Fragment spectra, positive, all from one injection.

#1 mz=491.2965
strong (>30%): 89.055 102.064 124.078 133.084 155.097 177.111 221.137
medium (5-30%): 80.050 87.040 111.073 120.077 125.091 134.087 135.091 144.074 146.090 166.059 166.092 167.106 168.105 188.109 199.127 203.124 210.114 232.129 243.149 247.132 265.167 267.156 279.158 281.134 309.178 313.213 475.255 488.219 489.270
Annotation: By mass alone: 146.090 C5H12N3O2+, 144.074 C5H10N3O2+, 102.064 C3H8N3O+, 80.050 C5H6N+. RT = 186 s

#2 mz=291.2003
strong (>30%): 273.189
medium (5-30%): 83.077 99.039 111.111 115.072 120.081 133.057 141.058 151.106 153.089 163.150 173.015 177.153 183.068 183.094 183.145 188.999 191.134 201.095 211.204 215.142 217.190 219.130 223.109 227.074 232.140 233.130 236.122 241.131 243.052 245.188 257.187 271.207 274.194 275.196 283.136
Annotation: Best ion formula, uncertain: C15H31O3S+. A better scan would help confirm this. RT = 224 s

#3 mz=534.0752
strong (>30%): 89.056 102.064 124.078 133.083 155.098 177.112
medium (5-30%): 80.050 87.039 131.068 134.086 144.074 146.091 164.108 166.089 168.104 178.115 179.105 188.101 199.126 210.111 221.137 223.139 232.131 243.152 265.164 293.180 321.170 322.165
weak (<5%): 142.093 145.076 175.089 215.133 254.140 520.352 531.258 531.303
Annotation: By mass alone: 102.064 C3H8N3O+, 80.050 C5H6N+. RT = 196 s

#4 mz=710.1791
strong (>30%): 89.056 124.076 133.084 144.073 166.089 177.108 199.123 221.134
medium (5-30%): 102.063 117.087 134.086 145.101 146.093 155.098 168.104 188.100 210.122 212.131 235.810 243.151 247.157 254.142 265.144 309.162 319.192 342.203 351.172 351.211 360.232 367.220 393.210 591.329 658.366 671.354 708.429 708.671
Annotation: By mass alone: 145.101 C11H13+, 124.076 C7H10NO+. RT = 202 s

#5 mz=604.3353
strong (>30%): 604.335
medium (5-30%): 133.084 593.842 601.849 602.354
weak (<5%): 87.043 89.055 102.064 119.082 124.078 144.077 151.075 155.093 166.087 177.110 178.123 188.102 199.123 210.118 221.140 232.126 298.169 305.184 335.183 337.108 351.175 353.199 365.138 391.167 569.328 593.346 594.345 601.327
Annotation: By mass alone: 102.064 C3H8N3O+, 87.043 C4H7O2+. RT = 180 s

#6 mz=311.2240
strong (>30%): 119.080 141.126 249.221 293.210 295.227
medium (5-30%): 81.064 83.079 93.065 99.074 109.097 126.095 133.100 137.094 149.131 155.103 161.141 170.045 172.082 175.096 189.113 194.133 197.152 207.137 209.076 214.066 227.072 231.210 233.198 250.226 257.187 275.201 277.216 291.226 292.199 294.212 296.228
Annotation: Best ion formula, uncertain: C18H31O4+. A better scan would help confirm this. Estimated probability 0.85. RT = 248 s.
Peak formulas, by exact mass: m/z 293.210 C18H29O3+ | m/z 275.201 C18H27O2+ | m/z 257.187 C18H25O+ | m/z 249.221 C17H29O+ | m/z 231.210 C17H27+ | m/z 207.137 C13H19O2+ | m/z 197.152 C12H21O2+ | m/z 175.096 C8H15O4+ | m/z 149.131 C11H17+ | m/z 141.126 C9H17O+ | m/z 137.094 C9H13O+ | m/z 133.100 C10H13+

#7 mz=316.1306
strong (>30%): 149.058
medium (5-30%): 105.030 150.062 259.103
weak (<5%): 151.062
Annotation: Tentative formulas, best first: C16H18N3O4+ (73% of fragment height). RT = 70 s

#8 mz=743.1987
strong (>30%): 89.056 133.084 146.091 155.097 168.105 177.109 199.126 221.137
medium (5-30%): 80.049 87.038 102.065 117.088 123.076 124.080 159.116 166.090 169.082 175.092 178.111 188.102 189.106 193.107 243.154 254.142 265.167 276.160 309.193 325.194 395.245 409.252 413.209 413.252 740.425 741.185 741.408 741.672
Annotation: By mass alone: 159.116 C12H15+, 80.049 C5H6N+. RT = 203 s

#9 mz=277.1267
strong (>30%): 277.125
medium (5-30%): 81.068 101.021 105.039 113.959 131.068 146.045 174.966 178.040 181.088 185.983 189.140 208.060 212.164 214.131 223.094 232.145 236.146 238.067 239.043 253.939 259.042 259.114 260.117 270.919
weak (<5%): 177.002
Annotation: Losses from the precursor: H2O to 259.114, 3 H2O to 223.094, C6H10O4 to 131.068. RT = 80 s

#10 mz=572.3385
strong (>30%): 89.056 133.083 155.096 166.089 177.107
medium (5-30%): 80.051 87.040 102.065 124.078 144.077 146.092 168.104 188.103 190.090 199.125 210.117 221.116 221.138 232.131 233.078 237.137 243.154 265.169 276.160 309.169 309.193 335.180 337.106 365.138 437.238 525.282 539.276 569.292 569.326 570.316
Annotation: Likely [N-]=[N+]=NCCOCCOCCOCCOCCOCCOCCOCCOCCOCCOCCOCCO (C24H49N3O12, [M+H]+). Estimated probability 0.71. RT = 197 s.
Peak formulas, by exact mass: m/z 365.138 C10H25N2O12+ | m/z 337.106 C8H21N2O12+ | m/z 335.180 C14H27N2O7+ | m/z 309.193 C20H25N2O+ | m/z 309.169 C17H25O5+ | m/z 265.169 C18H21N2+ | m/z 237.137 C16H17N2+ | m/z 233.078 C13H13O4+ | m/z 232.131 C14H18NO2+ | m/z 221.138 C10H21O5+ (piece *CCOCCOCCOCCOCCO) | m/z 221.116 C13H17O3+ | m/z 146.092 C5H12N3O2+ (piece *COCCOCCN=[N+]=[N-]) | m/z 144.077 C5H10N3O2+ (piece *COCCOCCN=[N+]=[N-]) | m/z 102.065 C3H8N3O+
Structure candidates for C24H49N3O12 [M+H]+, most likely first: [N-]=[N+]=NCCOCCOCCOCCOCCOCCOCCOCCOCCOCCOCCOCCO, p=0.71 | something else, p=0.29

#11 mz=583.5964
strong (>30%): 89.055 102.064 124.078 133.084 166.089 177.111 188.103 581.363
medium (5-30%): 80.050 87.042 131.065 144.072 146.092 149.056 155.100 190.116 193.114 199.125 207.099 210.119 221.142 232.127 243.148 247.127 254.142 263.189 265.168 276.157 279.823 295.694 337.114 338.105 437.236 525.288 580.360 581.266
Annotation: By mass alone: 87.042 C4H7O2+, 80.050 C5H6N+. RT = 197 s

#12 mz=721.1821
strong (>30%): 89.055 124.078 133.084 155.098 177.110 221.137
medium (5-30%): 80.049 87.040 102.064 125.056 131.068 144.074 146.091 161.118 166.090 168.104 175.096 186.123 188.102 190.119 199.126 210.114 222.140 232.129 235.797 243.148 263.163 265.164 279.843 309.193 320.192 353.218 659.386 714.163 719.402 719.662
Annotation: By mass alone: 144.074 C5H10N3O2+, 80.049 C5H6N+. RT = 202 s

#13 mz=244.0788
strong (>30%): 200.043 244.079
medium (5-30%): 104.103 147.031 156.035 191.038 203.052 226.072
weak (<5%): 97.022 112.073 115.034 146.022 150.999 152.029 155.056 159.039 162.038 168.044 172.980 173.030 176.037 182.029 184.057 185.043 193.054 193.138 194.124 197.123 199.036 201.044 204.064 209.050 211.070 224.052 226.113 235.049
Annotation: Composition C8H15NNaO6+; not identified further. This ion alone may not settle the call. RT = 15 s

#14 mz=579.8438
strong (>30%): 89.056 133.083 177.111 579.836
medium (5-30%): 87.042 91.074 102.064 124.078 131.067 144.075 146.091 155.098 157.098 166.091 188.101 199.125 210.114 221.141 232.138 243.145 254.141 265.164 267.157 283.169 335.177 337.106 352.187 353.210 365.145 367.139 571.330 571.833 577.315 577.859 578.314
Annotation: By mass alone: 91.074 C4H11O2+, 87.042 C4H7O2+. RT = 179 s

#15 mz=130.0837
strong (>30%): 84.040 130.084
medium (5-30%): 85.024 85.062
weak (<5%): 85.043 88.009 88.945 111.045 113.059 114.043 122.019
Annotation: Losses from the precursor: CH3NO to 85.062, C2H6O to 84.040. RT = 57 s

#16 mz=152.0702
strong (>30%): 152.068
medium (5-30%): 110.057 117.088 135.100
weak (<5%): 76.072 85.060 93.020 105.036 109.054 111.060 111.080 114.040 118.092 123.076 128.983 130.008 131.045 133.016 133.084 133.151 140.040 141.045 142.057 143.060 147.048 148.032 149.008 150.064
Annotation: Best ion formula, uncertain: C8H10NO2+. RT = 60 s

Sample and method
Sample origin: Homo sapiens
Instrument: maXis
Clinical group: healthy
Material: skin
Study: DrugMetabolism
